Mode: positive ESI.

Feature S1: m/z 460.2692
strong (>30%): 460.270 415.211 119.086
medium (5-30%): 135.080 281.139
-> Tentative composition C26H38NO6+. (p = 0.59). RT 0.6 min.
Peak formulas, by exact mass: 460.270: C26H38NO6+ precursor | 415.211: C24H31O6+ (C2H7N lost) | 281.139: C15H21O5+ (C11H17NO lost) | 135.080: C9H11O+ | 119.086: C9H11+

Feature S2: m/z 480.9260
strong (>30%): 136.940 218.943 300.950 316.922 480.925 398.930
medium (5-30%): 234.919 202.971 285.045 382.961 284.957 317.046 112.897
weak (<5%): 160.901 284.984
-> Likely inorganic or metal-containing ion. (p = 0.80). RT 0.5 min.

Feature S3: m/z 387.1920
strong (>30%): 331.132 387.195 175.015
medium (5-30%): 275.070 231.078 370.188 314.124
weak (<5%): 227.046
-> Precursor loses C4H8 to 331.132. Candidate ion formulas, none certain: C21H27N2O5+, score 0.23. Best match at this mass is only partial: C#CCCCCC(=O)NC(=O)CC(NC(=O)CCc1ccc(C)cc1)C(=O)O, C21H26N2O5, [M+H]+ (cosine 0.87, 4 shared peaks). RT 0.7 min.

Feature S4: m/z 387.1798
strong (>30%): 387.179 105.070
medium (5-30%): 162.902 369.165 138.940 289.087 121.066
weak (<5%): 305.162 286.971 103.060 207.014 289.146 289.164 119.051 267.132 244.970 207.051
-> Ion C22H27O6+, likely [M+H]+ of C22H26O6; structure open. A better scan would help confirm this. (p = 0.77). RT 0.5 min.
Structure candidates for C22H26O6 [M+H]+, most likely first: Cc1ccc(C2OC3COC(c4ccc(C)cc4)OC3C(C(O)CO)O2)cc1, p=0.42 | Cc1ccccc1C1OC2COC(c3ccccc3C)OC2C(C(O)CO)O1, p=0.06 | Cc1ccc(C2OCC(C3OC(c4ccc(C)cc4)OC3C(O)CO)O2)cc1, p=0.03 | Cc1ccc(C2OCC(C(O)C(O)C3COC(c4ccc(C)cc4)O3)O2)cc1, p=0.03 | none of these, p=0.46
Peak formulas, by exact mass: 387.179: C22H27O6+ precursor | 289.087: C19H13O3+ (C3H14O3 lost) | 121.066: C8H9O+ | 105.070: C8H9+

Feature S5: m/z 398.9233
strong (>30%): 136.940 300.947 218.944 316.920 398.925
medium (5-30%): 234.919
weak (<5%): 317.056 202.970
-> Likely inorganic or metal-containing ion. (p = 0.80). RT 0.5 min.

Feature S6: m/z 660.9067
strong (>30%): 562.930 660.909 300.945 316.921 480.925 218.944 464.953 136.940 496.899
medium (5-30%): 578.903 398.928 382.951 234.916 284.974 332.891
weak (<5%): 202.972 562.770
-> Likely inorganic or metal-containing ion. (p = 0.80). RT 0.5 min.

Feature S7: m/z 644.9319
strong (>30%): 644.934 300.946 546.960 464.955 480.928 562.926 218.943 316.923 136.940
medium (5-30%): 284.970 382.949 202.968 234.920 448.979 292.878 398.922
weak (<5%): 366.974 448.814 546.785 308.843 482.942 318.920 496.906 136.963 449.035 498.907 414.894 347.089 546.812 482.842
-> Likely inorganic or metal-containing ion. (p = 0.80). RT 0.5 min.

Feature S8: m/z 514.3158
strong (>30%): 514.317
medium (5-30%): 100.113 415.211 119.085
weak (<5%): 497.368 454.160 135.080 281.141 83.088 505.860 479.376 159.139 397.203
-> Fragments with one fitting formula: 119.085 C9H11+, 100.113 C6H14N+. Candidate ion formulas, none certain: C30H44NO6+, score 0.44. RT 0.8 min.

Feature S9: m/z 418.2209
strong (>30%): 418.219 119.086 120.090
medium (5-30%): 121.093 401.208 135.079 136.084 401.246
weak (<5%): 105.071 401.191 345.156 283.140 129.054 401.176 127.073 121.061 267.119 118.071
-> Fragments with one fitting formula: 119.086 C9H11+, 105.071 C8H9+. RT 0.6 min.

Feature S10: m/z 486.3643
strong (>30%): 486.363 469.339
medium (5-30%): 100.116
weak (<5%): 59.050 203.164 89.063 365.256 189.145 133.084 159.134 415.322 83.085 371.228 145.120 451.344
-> Precursor loses NH3 to 469.339. Fragments with one fitting formula: 83.085 C6H11+, 59.050 C3H7O+. RT 0.6 min.

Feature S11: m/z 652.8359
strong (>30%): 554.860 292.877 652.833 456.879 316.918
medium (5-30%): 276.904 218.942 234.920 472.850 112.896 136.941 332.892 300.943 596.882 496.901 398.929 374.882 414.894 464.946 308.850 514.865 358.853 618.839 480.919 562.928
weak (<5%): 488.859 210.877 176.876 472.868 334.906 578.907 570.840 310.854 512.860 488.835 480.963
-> Likely inorganic or metal-containing ion. (p = 0.80). RT 0.5 min.

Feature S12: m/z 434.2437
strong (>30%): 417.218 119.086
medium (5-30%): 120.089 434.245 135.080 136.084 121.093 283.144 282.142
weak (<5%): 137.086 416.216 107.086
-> Tentative composition C26H32N3O3+. A better scan would help confirm this. (p = 0.71). RT 0.7 min.
Peak formulas, by exact mass: 434.245: C26H32N3O3+ precursor | 417.218: C26H29N2O3+ (NH3 lost) | 283.144: C17H19N2O2+ (C9H13NO lost) | 135.080: C9H11O+ | 119.086: C9H11+

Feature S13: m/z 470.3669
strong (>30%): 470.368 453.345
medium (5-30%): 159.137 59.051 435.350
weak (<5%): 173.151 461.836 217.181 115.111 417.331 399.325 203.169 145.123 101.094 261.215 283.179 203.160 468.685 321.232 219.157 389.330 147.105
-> Tentative composition C23H52NO8+. A better scan would help confirm this. (p = 0.66). RT 0.8 min.
Structure candidates for C23H48O8 [M+NH4]+, most likely first: CCCCCCCCCOCCOCCOCCOCCOCCOCCOCCO, p=0.24 | none of these, p=0.76
Peak formulas, by exact mass: 470.368: C23H52NO8+ precursor | 453.345: C23H49O8+ (NH3 lost) | 217.181: C12H25O3+ | 145.123: C8H17O2+ | 115.111: C7H15O+

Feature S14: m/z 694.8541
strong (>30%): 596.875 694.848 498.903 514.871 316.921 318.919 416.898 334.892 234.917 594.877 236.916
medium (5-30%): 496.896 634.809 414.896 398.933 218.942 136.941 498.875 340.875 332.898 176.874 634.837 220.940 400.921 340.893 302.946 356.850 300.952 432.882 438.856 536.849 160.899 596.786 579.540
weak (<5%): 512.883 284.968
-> Likely inorganic or metal-containing ion. (p = 0.80). RT 0.5 min.

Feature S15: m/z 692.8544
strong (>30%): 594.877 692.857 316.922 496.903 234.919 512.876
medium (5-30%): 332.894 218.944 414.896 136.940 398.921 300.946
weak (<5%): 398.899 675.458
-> Likely inorganic or metal-containing ion. (p = 0.80). RT 0.5 min.

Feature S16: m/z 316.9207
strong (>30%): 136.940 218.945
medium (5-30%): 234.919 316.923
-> Reads as salt cluster ion (C4H9O8PNaK2+). (p = 0.97). RT 0.5 min.

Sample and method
Run type: pooled QC
Method: positive mode
Study: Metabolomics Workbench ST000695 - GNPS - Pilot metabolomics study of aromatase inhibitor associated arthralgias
